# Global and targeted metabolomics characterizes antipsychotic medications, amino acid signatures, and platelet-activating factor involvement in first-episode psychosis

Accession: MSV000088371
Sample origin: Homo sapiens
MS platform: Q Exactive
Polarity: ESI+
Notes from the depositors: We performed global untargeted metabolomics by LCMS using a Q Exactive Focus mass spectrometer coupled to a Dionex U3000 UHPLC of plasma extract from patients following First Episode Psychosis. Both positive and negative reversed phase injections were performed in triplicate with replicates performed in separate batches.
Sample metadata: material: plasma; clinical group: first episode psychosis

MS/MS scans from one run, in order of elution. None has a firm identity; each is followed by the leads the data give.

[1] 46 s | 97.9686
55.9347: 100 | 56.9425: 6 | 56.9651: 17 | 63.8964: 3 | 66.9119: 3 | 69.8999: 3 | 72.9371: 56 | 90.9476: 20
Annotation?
Likely inorganic or metal-containing ion. Estimated probability 0.80.

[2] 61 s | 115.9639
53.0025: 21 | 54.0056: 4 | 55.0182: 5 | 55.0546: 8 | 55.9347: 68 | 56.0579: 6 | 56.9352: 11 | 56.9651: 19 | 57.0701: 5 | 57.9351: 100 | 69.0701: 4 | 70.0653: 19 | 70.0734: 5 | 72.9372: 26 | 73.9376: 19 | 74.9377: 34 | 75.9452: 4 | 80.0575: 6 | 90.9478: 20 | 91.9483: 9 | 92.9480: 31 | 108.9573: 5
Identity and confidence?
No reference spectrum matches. No formula scored well.

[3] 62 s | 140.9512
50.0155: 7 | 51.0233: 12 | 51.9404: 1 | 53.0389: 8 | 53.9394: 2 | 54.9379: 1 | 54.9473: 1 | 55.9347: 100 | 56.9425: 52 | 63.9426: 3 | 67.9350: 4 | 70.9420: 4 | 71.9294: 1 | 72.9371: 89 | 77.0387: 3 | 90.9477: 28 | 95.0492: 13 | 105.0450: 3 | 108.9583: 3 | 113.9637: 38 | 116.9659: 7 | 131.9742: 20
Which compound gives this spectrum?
Likely inorganic or metal-containing ion. Estimated probability 0.80.

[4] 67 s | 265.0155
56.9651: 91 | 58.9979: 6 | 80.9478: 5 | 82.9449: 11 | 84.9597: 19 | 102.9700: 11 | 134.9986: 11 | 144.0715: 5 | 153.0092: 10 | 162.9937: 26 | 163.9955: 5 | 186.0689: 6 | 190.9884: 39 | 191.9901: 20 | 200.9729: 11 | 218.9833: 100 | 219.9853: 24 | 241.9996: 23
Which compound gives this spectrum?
Likely metal adduct ion. Estimated probability 0.56.

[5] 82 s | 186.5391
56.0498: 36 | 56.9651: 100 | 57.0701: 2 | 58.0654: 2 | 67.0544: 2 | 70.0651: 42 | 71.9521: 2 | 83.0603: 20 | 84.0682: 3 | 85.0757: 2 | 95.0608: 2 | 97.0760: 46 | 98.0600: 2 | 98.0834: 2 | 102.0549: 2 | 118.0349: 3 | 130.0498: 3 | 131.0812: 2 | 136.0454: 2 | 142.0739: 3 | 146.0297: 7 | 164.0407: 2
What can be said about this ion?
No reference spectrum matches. No formula scored well.

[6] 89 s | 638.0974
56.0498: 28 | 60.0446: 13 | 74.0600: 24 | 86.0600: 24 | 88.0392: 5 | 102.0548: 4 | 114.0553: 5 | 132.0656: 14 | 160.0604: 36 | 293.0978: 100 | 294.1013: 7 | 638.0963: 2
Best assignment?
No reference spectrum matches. No formula scored well. Fragments with one fitting formula: 132.0656 C5H10NO3+, 114.0553 C5H8NO2+, 88.0392 C3H6NO2+, 86.0600 C4H8NO+, 74.0600 C3H8NO+, 60.0446 C2H6NO+, 56.0498 C3H6N+.

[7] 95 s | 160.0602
50.0155: 82 C4H2+• | 51.0234: 59 C4H3+ | 52.0267: 28 | 53.0390: 89 C4H5+ | 54.0423: 32 | 55.0545: 84 C4H7+ | 55.9347: 77 | 56.0498: 98 C3H6N+ | 56.9424: 16 | 56.9652: 25 | 58.0654: 16 C3H8N+ | 59.0494: 26 C3H7O+ | 60.0811: 55 C3H10N+ (loss of C3O4) | 72.9373: 51 | 90.9477: 16 | 95.0490: 100 | 96.0524: 58 | 101.0598: 41 C5H9O2+ (loss of CHNO2) | 114.0547: 16 C5H8NO2+ (loss of CH2O2) | 129.0660: 14 | 131.9742: 16 | 132.0655: 57 C5H10NO3+ (loss of CO)
Which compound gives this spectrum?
The ion is C6H10NO4+. Estimated probability 0.98.
Possible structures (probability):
  2-(2-oxomorpholin-4-yl)acetic acid, O=C(O)CN1CCOC(=O)C1 as [M+H]+ (0.06)
  N-(2-hydroxyethyl)iminodiacetic acid, O=C(O)CN(CCO)CC(=O)O as [M+H-H2O]+ (0.05)
  other (0.89)

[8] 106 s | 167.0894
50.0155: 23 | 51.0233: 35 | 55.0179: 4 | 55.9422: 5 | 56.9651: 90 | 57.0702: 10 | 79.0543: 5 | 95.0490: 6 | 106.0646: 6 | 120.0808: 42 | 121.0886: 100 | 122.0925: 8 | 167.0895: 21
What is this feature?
Ion C9H12NO2+, likely [M+H]+ of C9H11NO2; structure open. The selected precursor is its M+1 isotope peak. Estimated probability 0.83.

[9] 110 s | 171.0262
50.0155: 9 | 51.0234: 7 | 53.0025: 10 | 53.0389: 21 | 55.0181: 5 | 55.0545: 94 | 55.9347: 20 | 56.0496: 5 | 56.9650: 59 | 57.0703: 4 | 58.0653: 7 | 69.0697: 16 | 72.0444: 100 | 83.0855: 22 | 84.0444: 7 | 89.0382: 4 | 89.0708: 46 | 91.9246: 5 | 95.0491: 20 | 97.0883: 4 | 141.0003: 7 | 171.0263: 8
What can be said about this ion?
Best ion formula, uncertain: C5H8NaO5+. Another ion of the same compound would help confirm this. Some main peaks are unassigned, so the spectrum may be mixed.

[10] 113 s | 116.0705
53.0025: 8 C3HO+ (loss of C2H9NO) | 53.9783: 4 | 55.0544: 19 C4H7+ (loss of CH3NO2) | 55.9347: 6 | 56.0579: 10 | 56.9650: 41 | 57.0337: 4 C3H5O+ (loss of C2H5NO) | 57.0701: 6 C4H9+ (loss of CHNO2) | 57.9351: 52 | 69.0701: 4 | 70.0652: 100 C4H8N+ (loss of CH2O2) | 72.9372: 6 | 73.9377: 5 | 74.9376: 10 | 80.0575: 6 | 88.0759: 5 C4H10NO+ (loss of CO) | 92.9480: 6 | 97.0077: 6 | 116.0706: 19 precursor
What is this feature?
Ion C5H10NO2+, likely [M+H]+ of C5H9NO2; structure open. Estimated probability 0.87.
Possible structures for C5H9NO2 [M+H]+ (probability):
  Proline, O=C(O)C1CCCN1 (0.32)
  2-iminopentanoic acid, CCCC(=N)C(=O)O (0.04)
  other (0.64)

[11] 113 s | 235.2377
56.0498: 13 C3H6N+ | 58.0653: 3 | 60.8885: 2 | 86.0964: 47 C5H12N+ | 101.1199: 5 | 102.0549: 10 | 116.1161: 2 | 118.1225: 100 C6H16NO+ | 119.1261: 5 | 151.9168: 2
What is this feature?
Best ion formula, uncertain: C12H31N2O2+. Estimated probability 0.58.

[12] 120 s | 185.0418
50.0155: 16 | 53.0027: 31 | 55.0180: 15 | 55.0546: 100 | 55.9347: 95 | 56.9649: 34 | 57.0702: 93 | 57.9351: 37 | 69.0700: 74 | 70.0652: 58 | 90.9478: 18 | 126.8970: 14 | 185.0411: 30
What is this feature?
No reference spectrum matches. No formula scored well. Fragments with one fitting formula: 57.0702 C4H9+, 55.0546 C4H7+, 55.0180 C3H3O+.

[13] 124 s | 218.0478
50.0155: 60 C4H2+• | 51.0233: 100 C4H3+ | 52.0266: 14 | 53.0023: 6 C3HO+ | 53.0389: 41 C4H5+ | 54.0423: 6 | 56.9651: 34 | 57.0701: 5 C4H9+ | 77.0385: 5 C6H5+ | 91.0543: 17 C7H7+ | 93.0699: 16 C7H9+ | 95.0491: 64 C6H7O+ | 96.0524: 19 | 103.0543: 9 C8H7+ | 106.0480: 5 | 121.0647: 55 C8H9O+ (loss of H3NO3S) | 122.0679: 5 | 141.0004: 8 C6H5O2S+ (loss of C2H7NO2) | 143.9998: 7 | 161.0256: 8 | 201.0211: 25 C8H9O4S+ (loss of NH3) | 218.0486: 6 precursor
Best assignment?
Best ion formula, uncertain: C8H12NO4S+. Estimated probability 0.67.

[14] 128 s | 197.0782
53.0026: 22 C3HO+ | 53.0389: 5 C4H5+ | 55.0183: 11 C3H3O+ | 55.0546: 100 C4H7+ | 56.0578: 4 | 56.9651: 7 | 57.0702: 12 C4H9+ | 63.8869: 5 | 67.0543: 59 C5H7+ | 68.0577: 6 | 69.0701: 29 C5H9+ | 70.0653: 8 | 79.0542: 24 C6H7+ | 81.0699: 51 C6H9+ | 82.0732: 5 | 83.0855: 11 C6H11+ | 84.0443: 30 | 91.0543: 6 C7H7+ | 93.0698: 7 C7H9+ | 95.0854: 27 C7H11+
Annotation?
Best ion formula, uncertain: C8H14NaO4+. Estimated probability 0.52.
Possible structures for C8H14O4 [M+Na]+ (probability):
  Suberic acid, O=C(O)CCCCCCC(=O)O (0.20)
  other (0.80)

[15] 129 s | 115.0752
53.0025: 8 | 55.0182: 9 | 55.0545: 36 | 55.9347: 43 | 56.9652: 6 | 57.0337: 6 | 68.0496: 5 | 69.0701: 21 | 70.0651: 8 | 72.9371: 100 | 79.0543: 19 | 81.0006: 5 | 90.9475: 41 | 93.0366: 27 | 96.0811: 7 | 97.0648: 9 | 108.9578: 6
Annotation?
Ion C6H11O2+, likely [M+H]+ of C6H10O2; structure open.

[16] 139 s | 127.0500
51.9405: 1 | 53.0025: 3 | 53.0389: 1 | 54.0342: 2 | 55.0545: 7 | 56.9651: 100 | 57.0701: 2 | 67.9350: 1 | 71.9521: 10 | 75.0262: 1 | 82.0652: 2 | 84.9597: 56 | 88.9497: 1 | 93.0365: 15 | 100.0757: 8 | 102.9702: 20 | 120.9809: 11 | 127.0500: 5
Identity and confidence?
Best ion formula, uncertain: C5H7N2O2+. This spectrum alone may not be enough to confirm it. Some main peaks are unassigned, so the spectrum may be mixed.

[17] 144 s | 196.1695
53.0025: 2 C3HO+ | 55.0182: 3 C3H3O+ | 55.0546: 21 C4H7+ | 55.9349: 2 | 56.9651: 4 | 57.0703: 3 C4H9+ | 66.8892: 2 | 67.0544: 15 C5H7+ | 69.0698: 8 C5H9+ | 70.0652: 3 C4H8N+ | 79.0541: 3 C6H7+ | 81.0700: 14 C6H9+ | 83.0856: 3 C6H11+ | 84.0444: 4 C4H6NO+ | 91.0544: 2 C7H7+ | 91.9222: 3 | 92.0760: 2 | 95.0855: 10 C7H11+ | 110.0104: 2 | 196.1696: 100 precursor
Identity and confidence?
Ion C12H22NO+, likely [M+H]+ of C12H21NO; structure open. Estimated probability 0.74.
Possible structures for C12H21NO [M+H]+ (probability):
  5-[(E)-oct-1-enyl]pyrrolidin-2-one, CCCCCCC=CC1CCC(=O)N1 (0.16)
  other (0.84)

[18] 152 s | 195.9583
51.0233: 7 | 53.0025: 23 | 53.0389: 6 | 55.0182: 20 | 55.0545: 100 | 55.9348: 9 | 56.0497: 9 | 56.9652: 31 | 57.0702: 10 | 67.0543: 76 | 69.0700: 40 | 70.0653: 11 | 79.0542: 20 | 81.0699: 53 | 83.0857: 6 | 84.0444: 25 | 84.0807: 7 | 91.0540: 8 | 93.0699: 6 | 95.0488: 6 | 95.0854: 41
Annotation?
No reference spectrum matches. No formula scored well.

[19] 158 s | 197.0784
51.0233: 10 C4H3+ | 53.0026: 9 C3HO+ | 53.0389: 7 C4H5+ | 55.0183: 13 C3H3O+ | 55.0545: 100 C4H7+ | 56.0499: 6 | 56.9651: 25 | 57.0703: 9 C4H9+ | 67.0543: 51 C5H7+ | 68.0579: 8 | 68.8949: 6 | 69.0699: 29 C5H9+ | 70.0656: 8 | 79.0543: 14 C6H7+ | 79.9470: 5 | 81.0699: 34 C6H9+ | 83.0851: 7 C6H11+ | 84.0443: 14 | 93.0699: 8 C7H9+ | 95.0855: 32 C7H11+ | 97.0642: 7 C6H9O+
What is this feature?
Best ion formula, uncertain: C8H14NaO4+. Estimated probability 0.52.
Possible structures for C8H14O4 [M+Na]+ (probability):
  Suberic acid, O=C(O)CCCCCCC(=O)O (0.20)
  other (0.80)

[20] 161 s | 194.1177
50.0156: 38 C4H2+• | 51.0233: 32 C4H3+ | 55.0182: 29 C3H3O+ | 55.0546: 29 C4H7+ | 55.9346: 24 | 56.9650: 23 | 66.9385: 21 | 67.0138: 19 | 67.0544: 89 C5H7+ | 81.0698: 35 C6H9+ | 84.0444: 22 C4H6NO+ | 90.0720: 19 | 93.0699: 30 C7H9+ | 107.0491: 40 C7H7O+ (loss of C4H9NO) | 194.1177: 100 precursor
Identity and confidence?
Best ion formula, uncertain: C11H16NO2+. Estimated probability 0.88.

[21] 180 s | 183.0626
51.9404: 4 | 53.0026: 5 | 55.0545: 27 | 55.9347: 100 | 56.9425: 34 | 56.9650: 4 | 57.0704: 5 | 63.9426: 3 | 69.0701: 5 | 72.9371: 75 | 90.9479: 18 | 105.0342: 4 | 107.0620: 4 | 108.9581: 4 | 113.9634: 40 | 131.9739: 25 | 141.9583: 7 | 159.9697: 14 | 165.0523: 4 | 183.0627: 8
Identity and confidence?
The ion is C7H12NaO4+. Some main peaks are unassigned, so the spectrum may be mixed.

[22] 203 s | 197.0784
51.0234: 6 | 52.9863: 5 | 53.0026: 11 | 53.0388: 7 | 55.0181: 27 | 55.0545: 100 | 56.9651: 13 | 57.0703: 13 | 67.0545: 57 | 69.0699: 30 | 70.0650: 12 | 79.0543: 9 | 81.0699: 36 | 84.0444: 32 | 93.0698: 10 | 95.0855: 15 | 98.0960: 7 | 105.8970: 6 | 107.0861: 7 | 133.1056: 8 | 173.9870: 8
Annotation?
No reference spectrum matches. No formula scored well. Fragments with one fitting formula: 95.0855 C7H11+, 81.0699 C6H9+, 69.0699 C5H9+, 67.0545 C5H7+, 57.0703 C4H9+, 55.0545 C4H7+, 55.0181 C3H3O+, 53.0388 C4H5+.
